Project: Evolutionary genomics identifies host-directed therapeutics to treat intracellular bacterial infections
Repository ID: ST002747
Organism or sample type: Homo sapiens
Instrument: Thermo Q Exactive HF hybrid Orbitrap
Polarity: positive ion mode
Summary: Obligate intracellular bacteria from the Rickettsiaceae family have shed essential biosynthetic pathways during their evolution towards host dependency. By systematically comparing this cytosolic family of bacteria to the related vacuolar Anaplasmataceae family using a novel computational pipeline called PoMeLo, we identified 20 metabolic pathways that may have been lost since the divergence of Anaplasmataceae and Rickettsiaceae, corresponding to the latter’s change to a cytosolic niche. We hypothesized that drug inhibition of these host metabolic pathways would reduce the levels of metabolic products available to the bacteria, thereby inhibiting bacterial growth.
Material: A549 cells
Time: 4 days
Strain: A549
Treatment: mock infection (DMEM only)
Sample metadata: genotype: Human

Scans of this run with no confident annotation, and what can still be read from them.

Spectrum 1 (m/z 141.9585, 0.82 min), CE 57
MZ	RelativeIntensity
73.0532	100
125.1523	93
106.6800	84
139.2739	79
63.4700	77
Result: Reads as inorganic or metal-containing ion. A better scan would help confirm this. (p = 0.75)

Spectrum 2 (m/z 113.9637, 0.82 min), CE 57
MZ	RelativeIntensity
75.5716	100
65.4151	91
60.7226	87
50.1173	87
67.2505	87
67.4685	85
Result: Reads as inorganic or metal-containing ion. A better scan would help confirm this. (p = 0.71)

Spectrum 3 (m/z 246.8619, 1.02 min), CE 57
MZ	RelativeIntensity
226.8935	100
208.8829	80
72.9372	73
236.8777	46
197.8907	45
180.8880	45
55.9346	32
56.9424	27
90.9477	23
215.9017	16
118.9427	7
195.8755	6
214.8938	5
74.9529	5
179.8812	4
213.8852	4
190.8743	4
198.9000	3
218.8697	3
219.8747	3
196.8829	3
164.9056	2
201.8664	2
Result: Reads as inorganic or metal-containing ion. (p = 0.80)

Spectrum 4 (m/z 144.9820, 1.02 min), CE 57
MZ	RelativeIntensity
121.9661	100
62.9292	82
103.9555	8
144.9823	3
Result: Reads as inorganic or metal-containing ion. (p = 0.80)

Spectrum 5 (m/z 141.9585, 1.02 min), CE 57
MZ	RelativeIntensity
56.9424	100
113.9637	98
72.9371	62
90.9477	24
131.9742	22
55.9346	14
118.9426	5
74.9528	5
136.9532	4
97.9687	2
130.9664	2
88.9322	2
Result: Reads as inorganic or metal-containing ion. (p = 0.80)

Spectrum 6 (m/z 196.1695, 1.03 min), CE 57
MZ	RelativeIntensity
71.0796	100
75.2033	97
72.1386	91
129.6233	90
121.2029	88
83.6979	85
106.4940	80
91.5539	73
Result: The ion is C12H22NO+. A better scan would help confirm this. Much of the strong signal is not assigned to this ion.

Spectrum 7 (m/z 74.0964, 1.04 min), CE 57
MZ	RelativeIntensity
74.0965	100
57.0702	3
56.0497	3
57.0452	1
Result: The ion is C4H12N+. The spectrum may be mixed.

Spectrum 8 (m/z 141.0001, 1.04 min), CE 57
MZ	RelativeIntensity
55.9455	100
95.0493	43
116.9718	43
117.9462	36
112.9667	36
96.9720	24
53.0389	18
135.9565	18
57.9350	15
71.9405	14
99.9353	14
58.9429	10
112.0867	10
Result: Reads as inorganic or metal-containing ion. (p = 0.80)

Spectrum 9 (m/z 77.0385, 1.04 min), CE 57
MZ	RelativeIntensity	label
51.0233	100	C4H3+ loss of C2H2
77.0387	40	precursor
53.0390	30
57.2345	27
69.4144	24
Result: The ion is C6H5+. (p = 0.91)

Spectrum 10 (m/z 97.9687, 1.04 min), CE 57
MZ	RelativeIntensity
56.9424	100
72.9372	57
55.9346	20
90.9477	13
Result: Reads as inorganic or metal-containing ion. (p = 0.80)

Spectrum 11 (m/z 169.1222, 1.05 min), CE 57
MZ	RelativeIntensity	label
109.0648	100	C7H9O+ loss of C3H8O
81.0700	54	C6H9+ loss of C4H8O2
123.0802	44	C8H11O+ loss of C2H6O
79.0542	17	C6H7+ loss of C4H10O2
111.0437	17	C6H7O2+ loss of C4H10
95.0855	11	C7H11+ loss of C3H6O2
69.0697	11	C5H9+
109.1012	11	C8H13+ loss of C2H4O2
67.0543	8	C5H7+
71.0492	8	C4H7O+ loss of C6H10O
99.0801	6	C6H11O+ loss of C4H6O
53.0388	6	C4H5+
127.0750	6	C7H11O2+ loss of C3H6
55.0543	5	C4H7+
151.1119	5	C10H15O+ loss of H2O
69.0335	5	C4H5O+
Result: C10H17O2+; most likely C10H16O2 as [M+H]+. No structure assigned. (p = 0.89) The spectrum may be mixed.
Ranked candidates for C10H16O2 [M+H]+: diosphenol, CC1=C(O)C(=O)C(C(C)C)CC1 (0.10); Geranic acid, CC(C)=CCCC(C)=CC(=O)O (0.05); Massoia lactone, CCCCCC1CC=CC(=O)O1 (0.04); none of these (0.81)

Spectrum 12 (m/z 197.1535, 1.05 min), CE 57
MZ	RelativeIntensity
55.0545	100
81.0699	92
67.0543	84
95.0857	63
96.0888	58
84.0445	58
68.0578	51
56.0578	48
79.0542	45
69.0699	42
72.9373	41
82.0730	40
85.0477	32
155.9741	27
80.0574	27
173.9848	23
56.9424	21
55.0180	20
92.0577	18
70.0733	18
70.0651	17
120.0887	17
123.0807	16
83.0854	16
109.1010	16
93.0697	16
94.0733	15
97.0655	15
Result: Low-mass fragments fit 123.0807 C8H11O+, 109.1010 C8H13+, 95.0857 C7H11+, 93.0697 C7H9+, 83.0854 C6H11+, 81.0699 C6H9+, 79.0542 C6H7+, 69.0699 C5H9+, 67.0543 C5H7+, 55.0545 C4H7+, 55.0180 C3H3O+. The spectrum may be mixed.

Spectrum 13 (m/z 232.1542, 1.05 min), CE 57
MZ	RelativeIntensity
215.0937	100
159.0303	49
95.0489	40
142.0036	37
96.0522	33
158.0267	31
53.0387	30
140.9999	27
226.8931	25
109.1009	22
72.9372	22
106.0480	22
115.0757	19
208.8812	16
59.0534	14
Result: Best ion formula, uncertain: C11H22NO4+. A better scan would help confirm this. Much of the strong signal is not assigned to this ion. The spectrum may be mixed.

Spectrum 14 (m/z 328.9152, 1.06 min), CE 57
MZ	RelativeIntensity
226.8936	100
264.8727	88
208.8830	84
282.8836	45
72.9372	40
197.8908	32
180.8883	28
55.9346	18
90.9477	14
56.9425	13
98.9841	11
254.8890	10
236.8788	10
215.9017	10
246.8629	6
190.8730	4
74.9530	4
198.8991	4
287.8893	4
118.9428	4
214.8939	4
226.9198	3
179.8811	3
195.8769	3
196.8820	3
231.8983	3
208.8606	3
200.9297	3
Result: Reads as inorganic or metal-containing ion. (p = 0.80)

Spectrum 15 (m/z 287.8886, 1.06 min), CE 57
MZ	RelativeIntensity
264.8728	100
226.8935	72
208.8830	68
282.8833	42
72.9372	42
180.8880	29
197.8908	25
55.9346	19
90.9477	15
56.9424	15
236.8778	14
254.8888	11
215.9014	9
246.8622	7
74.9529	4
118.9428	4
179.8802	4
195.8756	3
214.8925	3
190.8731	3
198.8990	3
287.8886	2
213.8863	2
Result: Reads as inorganic or metal-containing ion. (p = 0.80)

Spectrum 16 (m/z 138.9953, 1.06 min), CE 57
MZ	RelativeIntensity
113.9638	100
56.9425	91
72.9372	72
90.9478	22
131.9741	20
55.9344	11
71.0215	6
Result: Reads as inorganic or metal-containing ion. (p = 0.80)

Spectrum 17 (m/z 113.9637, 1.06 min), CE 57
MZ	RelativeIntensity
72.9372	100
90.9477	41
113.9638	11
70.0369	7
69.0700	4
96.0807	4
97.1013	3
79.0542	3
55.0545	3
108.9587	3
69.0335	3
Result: Reads as iron adduct ion (FeC2H4NO+). (p = 0.97)

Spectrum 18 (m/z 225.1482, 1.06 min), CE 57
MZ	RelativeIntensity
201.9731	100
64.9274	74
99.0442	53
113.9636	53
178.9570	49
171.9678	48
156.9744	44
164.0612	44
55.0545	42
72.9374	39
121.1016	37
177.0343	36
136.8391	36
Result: Best ion formula, uncertain: C13H21O3+. A better scan would help confirm this. Much of the strong signal is not assigned to this ion.

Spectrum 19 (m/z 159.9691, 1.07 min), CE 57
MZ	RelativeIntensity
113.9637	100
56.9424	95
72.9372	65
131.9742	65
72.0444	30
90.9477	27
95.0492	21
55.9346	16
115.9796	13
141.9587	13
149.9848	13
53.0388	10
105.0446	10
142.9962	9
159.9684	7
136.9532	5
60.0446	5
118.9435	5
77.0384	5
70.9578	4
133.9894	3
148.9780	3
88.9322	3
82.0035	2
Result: Reads as inorganic or metal-containing ion. (p = 0.80)
